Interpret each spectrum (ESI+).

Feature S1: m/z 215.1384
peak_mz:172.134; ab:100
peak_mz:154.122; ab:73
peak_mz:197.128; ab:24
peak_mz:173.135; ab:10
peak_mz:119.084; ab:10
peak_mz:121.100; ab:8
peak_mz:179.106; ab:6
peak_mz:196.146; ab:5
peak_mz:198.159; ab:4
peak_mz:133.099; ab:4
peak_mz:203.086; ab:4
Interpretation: Tentatively Dethiobiotin, CC1NC(=O)NC1CCCCCC(=O)O (C10H18N2O3, [M+H]+). A better scan would help confirm this. Estimated probability 0.69. It comes off at 2.7 min.
Structure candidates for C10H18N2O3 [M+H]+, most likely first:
Dethiobiotin, CC1NC(=O)NC1CCCCCC(=O)O: 0.69
other: 0.31
Peak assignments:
m/z 154.122 C9H16NO+
m/z 172.134 C9H18NO2+
m/z 197.128 C10H17N2O2+

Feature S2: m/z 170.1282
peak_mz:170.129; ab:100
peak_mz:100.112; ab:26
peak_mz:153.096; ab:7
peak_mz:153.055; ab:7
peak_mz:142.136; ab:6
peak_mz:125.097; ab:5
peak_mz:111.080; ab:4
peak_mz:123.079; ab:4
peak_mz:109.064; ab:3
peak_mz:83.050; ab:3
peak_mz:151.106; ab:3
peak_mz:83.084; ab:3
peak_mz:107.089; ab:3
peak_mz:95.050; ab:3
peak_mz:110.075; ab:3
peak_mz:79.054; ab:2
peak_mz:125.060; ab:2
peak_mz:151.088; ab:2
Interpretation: Best ion formula, uncertain: C8H16N3O+. This spectrum alone may not be enough to confirm it. Estimated probability 0.66. It comes off at 2.5 min.
Structure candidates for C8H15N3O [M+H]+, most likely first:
2-amino-4-pentyl-1,4-dihydroimidazol-5-one, CCCCCC1N=C(N)NC1=O: 0.31
other: 0.69
Peak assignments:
m/z 79.054 C6H7+
m/z 83.050 C5H7O+
m/z 83.084 C6H11+
m/z 95.050 C6H7O+
m/z 100.112 C6H14N+
m/z 109.064 C7H9O+
m/z 111.080 C7H11O+
m/z 123.079 C6H9N3+•
m/z 170.129 C8H16N3O+ precursor

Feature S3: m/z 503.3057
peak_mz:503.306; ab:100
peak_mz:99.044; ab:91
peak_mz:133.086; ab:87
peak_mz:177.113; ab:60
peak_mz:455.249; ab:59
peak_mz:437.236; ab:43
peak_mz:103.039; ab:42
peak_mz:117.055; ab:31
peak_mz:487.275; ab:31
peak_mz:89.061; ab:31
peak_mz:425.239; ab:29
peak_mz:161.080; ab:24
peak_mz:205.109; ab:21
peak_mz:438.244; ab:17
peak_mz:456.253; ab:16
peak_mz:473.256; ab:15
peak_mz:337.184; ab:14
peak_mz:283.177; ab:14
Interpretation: [M+H]+ of C22H46O12, probably undecaethylene glycol, OCCOCCOCCOCCOCCOCCOCCOCCOCCOCCOCCO. Estimated probability 0.83. It comes off at 2.9 min.
Structure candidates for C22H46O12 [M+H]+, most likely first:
undecaethylene glycol, OCCOCCOCCOCCOCCOCCOCCOCCOCCOCCOCCO: 0.83
other: 0.17
Peak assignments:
m/z 99.044 C5H7O2+
m/z 103.039 C4H7O3+
m/z 117.055 C5H9O3+
m/z 133.086 C6H13O3+ (piece *CCOCCOCCO)
m/z 161.080 C7H13O4+
m/z 177.113 C8H17O4+ (piece *CCOCCOCCOCCO)
m/z 283.177 C12H27O7+ (piece *OCCOCCOCCOCCOCCOCCO)
m/z 425.239 C19H37O10+
m/z 437.236 C20H37O10+
m/z 455.249 C20H39O11+
m/z 473.256 C20H41O12+
m/z 487.275 C21H43O12+
m/z 503.306 C22H47O12+ precursor

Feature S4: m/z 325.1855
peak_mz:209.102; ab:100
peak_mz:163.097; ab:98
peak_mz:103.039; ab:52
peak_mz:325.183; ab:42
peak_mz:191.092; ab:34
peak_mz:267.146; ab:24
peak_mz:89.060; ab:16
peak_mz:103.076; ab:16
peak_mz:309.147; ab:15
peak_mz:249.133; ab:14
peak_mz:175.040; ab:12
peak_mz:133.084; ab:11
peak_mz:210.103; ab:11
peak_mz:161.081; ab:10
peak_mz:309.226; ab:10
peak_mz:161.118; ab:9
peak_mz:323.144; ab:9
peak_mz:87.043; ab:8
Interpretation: Possibly a dimer of the ion at 163.097. Candidate ion formulas, none certain: C14H29O8+ 0.66. Top candidate: [M+H]+ of C14H28O8. Assuming C14H29O8+: main product ions: 249.133 C11H21O6+, 209.102 C8H17O6+, 191.092 C8H15O5+, 163.097 C7H15O4+, 161.118 C8H17O3+, 161.081 C7H13O4+, 103.076 C5H11O2+, 103.039 C4H7O3+, 89.060 C4H9O2+, 87.043 C4H7O2+. It comes off at 2.7 min.

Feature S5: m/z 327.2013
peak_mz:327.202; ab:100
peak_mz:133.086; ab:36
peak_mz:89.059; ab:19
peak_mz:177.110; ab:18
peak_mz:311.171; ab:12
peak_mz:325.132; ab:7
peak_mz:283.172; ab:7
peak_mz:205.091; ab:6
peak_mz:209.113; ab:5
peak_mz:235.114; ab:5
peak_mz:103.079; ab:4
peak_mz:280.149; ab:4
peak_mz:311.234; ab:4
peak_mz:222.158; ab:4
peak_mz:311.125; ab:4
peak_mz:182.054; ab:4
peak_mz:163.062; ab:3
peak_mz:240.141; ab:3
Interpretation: Tentatively heptaethylene glycol, OCCOCCOCCOCCOCCOCCOCCO (C14H30O8, [M+H]+). Class: Organooxygen compounds. Estimated probability 0.61. It comes off at 2.5 min.
Structure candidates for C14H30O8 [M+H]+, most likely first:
heptaethylene glycol, OCCOCCOCCOCCOCCOCCOCCO: 0.61
other: 0.39
Peak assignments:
m/z 89.059 C4H9O2+
m/z 133.086 C6H13O3+
m/z 311.171 C13H27O8+
m/z 327.202 C14H31O8+ precursor

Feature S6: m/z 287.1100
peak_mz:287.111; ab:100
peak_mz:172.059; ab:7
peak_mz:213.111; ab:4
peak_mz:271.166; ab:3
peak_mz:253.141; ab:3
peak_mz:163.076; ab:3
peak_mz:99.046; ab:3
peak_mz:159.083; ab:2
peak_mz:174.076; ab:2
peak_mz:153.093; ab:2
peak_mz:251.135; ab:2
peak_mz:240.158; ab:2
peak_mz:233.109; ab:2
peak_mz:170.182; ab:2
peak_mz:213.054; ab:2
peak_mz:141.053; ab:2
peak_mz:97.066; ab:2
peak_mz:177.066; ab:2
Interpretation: Losses from the precursor: HCl to 251.135, C2H2O3 to 213.111, C6H10O4 to 141.053. It comes off at 2.6 min.

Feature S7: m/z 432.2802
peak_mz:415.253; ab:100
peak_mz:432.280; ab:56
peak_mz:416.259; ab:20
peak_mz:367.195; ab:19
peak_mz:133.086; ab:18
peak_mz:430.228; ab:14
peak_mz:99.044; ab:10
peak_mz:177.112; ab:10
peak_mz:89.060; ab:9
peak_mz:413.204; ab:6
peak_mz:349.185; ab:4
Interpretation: [M+NH4]+ of C18H38O10, probably Nonaethylene glycol, OCCOCCOCCOCCOCCOCCOCCOCCOCCO. Class: Organooxygen compounds. Estimated probability 0.82. It comes off at 2.7 min.
Structure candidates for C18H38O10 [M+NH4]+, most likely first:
Nonaethylene glycol, OCCOCCOCCOCCOCCOCCOCCOCCOCCO: 0.82
other: 0.18
Peak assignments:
m/z 89.060 C4H9O2+ (piece *CCOCCO)
m/z 99.044 C5H7O2+
m/z 133.086 C6H13O3+ (piece *CCOCCOCCO)
m/z 177.112 C8H17O4+ (piece *CCOCCOCCOCCO)
m/z 415.253 C18H39O10+
m/z 432.280 C18H42NO10+ precursor

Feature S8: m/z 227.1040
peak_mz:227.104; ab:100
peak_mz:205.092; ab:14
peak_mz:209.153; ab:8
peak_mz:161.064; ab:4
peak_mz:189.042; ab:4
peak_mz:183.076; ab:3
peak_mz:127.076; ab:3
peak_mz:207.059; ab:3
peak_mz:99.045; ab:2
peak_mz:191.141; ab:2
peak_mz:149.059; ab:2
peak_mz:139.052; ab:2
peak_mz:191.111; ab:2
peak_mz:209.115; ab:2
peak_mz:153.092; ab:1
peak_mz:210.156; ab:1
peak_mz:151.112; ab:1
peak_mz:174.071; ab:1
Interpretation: Low-mass fragments fit 153.092 C9H13O2+, 127.076 C7H11O2+, 99.045 C5H7O2+. It comes off at 2.7 min.

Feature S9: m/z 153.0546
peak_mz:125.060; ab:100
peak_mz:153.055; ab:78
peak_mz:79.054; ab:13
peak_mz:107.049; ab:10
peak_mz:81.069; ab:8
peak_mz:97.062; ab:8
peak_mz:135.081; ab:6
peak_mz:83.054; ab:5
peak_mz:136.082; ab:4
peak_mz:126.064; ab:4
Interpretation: Likely formula C8H8O3 ([M+H]+, ion C8H9O3+). Estimated probability 0.87. It comes off at 2.5 min.
Structure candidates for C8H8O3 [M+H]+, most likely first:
Tetrahydrophthalic anhydride, O=C1OC(=O)C2CC=CCC12: 0.32
2-Hydroxy-5-methoxybenzaldehyde, COc1ccc(O)c(C=O)c1: 0.03
other: 0.65
Peak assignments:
m/z 79.054 C6H7+
m/z 81.069 C6H9+
m/z 107.049 C7H7O+
m/z 125.060 C7H9O2+
m/z 153.055 C8H9O3+ precursor

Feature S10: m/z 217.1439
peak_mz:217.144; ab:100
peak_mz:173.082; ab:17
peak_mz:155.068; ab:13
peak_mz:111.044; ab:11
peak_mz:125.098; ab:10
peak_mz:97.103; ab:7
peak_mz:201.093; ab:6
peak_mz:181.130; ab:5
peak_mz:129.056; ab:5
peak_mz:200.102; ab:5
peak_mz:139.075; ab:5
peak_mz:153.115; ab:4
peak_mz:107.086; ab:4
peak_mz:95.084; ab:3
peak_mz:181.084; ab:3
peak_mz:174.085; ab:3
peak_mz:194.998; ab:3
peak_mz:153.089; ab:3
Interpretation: Unknown. It comes off at 2.8 min.

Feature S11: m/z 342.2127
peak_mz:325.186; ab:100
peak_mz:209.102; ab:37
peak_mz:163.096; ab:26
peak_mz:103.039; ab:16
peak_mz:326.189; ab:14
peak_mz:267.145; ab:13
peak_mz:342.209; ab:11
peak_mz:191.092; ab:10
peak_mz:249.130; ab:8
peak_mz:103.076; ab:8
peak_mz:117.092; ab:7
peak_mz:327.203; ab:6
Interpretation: Candidate ion formulas, none certain: C14H32NO8+ 0.67. Top candidate: [M+NH4]+ of C14H28O8. Assuming C14H32NO8+: peaks explained: 325.186 C14H29O8+, 267.145 C11H23O7+, 209.102 C8H17O6+, 163.096 C7H15O4+, 117.092 C6H13O2+, 103.076 C5H11O2+, 103.039 C4H7O3+. Losses from the precursor: NH3 to 325.186. It comes off at 2.7 min.

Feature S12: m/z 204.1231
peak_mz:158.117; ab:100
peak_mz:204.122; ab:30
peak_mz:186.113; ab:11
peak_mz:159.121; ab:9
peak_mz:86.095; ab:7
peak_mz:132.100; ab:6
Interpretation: Best ion formula, uncertain: C9H18NO4+. Another ion of the same compound would help confirm this. Estimated probability 0.83. It comes off at 2.6 min.
Peak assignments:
m/z 158.117 C8H16NO2+
m/z 186.113 C9H16NO3+
m/z 204.122 C9H18NO4+ precursor

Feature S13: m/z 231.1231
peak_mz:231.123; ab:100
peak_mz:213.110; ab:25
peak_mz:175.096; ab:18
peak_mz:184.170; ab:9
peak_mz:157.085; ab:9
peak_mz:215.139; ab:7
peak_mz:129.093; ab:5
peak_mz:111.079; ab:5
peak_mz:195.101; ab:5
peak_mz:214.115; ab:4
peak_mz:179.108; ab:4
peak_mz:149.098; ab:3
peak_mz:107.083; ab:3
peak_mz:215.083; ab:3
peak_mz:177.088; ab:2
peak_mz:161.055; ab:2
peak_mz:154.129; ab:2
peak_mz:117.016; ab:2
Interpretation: Best ion formula, uncertain: C11H19O5+. It comes off at 2.7 min.

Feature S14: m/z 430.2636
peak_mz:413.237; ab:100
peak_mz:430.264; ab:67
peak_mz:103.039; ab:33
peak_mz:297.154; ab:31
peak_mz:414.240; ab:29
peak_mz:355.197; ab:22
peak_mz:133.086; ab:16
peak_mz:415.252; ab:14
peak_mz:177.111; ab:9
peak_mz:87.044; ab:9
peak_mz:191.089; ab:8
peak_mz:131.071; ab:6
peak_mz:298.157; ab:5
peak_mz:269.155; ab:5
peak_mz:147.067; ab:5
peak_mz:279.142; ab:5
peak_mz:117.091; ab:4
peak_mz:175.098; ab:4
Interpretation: Candidate ion formulas, none certain: C22H40NO5S+ 0.09. Losses from the precursor: NH3 to 413.237. Low-mass fragments fit 103.039 C4H7O3+, 87.044 C4H7O2+. It comes off at 3.0 min.

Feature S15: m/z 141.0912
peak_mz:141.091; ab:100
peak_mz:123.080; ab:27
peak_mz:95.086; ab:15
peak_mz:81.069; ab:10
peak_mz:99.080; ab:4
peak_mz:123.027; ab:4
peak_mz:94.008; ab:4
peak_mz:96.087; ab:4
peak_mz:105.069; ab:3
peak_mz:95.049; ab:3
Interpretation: Best ion formula, uncertain: C8H13O2+. A better scan would help confirm this. Estimated probability 0.83. It comes off at 2.5 min.
Peak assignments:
m/z 81.069 C6H9+
m/z 95.049 C6H7O+
m/z 95.086 C7H11+
m/z 99.080 C6H11O+
m/z 105.069 C8H9+
m/z 123.080 C8H11O+
m/z 141.091 C8H13O2+ precursor

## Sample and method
Species named by the depositors: Homo sapiens
Mass spectrometer: maXis
Preparation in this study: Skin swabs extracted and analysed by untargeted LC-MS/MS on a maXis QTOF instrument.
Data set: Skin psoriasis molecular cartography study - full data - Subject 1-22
Tags: Skin, Psoriasis
